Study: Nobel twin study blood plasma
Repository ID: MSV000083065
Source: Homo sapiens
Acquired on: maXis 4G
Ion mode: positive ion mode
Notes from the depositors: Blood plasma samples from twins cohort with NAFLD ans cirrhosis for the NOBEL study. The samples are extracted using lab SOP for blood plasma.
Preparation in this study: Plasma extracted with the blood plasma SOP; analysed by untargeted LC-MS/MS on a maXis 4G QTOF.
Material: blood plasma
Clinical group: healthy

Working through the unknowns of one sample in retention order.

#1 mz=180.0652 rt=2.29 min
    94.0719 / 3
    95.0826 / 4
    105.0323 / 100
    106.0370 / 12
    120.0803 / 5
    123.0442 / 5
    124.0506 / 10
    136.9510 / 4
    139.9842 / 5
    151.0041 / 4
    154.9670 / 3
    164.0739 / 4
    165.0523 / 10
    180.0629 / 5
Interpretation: Composition C9H10NO3+; not identified further. A better scan would help confirm this.

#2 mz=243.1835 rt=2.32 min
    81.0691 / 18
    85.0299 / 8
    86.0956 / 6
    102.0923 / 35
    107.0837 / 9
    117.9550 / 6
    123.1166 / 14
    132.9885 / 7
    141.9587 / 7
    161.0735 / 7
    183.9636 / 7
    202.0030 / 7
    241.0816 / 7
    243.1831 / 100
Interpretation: By mass alone: 123.1166 C9H15+. No confident formula. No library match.

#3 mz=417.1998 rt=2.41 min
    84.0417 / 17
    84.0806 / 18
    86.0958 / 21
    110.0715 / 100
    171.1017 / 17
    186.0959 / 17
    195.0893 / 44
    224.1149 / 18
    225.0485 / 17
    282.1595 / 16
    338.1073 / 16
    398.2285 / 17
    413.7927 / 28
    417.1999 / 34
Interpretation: By mass alone: 171.1017 C9H15O3+, 110.0715 C5H8N3+, 86.0958 C5H12N+, 84.0806 C5H10N+. No confident formula. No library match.

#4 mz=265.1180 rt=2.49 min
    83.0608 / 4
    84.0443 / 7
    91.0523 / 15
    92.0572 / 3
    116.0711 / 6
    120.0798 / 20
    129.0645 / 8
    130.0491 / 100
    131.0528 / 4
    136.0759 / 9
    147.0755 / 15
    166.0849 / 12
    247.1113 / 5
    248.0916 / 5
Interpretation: Likely Phenylacetylglutamine, NC(=O)CCC(NC(=O)Cc1ccccc1)C(=O)O (C13H16N2O4, [M+H]+). Likely class: Carboxylic acids and derivatives.
Fragment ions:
- 83.0608: C4H7N2+ (loss of C9H10O4)
- 84.0443: C4H6NO+ (loss of C9H11NO3)
- 116.0711: C5H10NO2+ (loss of C8H7NO2)
- 120.0798: C8H10N+ (loss of C5H7NO4)
- 130.0491: C5H8NO3+ (*C(CCC(N)=O)C(=O)O)
- 136.0759: C8H10NO+ (*NC(=O)Cc1ccccc1)
- 147.0755: C5H11N2O3+ (*NC(CCC(N)=O)C(=O)O)
- 248.0916: C13H14NO4+ (loss of NH3)
Possible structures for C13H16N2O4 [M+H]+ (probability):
- Phenylacetylglutamine, NC(=O)CCC(NC(=O)Cc1ccccc1)C(=O)O: 80%
- something else: 20%

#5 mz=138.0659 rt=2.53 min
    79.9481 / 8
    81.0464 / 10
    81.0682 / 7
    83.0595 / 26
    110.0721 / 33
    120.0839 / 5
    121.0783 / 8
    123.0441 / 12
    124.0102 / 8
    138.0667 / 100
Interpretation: Composition C6H8N3O+; not identified further.

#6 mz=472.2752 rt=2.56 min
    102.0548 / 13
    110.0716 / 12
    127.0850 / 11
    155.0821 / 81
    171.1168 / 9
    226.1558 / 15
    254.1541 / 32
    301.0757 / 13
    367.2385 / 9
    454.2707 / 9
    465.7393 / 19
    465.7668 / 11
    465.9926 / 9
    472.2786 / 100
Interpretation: By mass alone: 171.1168 C13H15+, 110.0716 C5H8N3+, 102.0548 C4H8NO2+. No confident formula. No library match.

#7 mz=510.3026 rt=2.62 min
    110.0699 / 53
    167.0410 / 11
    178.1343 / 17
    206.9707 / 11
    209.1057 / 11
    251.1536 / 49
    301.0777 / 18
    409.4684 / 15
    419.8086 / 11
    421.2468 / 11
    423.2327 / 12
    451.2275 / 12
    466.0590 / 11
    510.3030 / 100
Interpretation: Neutral losses: C3H9N to 451.2275. No confident formula. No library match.

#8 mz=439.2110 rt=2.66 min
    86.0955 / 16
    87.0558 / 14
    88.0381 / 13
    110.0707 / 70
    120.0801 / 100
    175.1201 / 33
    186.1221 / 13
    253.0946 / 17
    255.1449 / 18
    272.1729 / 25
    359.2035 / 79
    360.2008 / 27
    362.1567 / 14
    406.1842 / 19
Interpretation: By mass alone: 120.0801 C8H10N+, 110.0707 C5H8N3+. No confident formula. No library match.
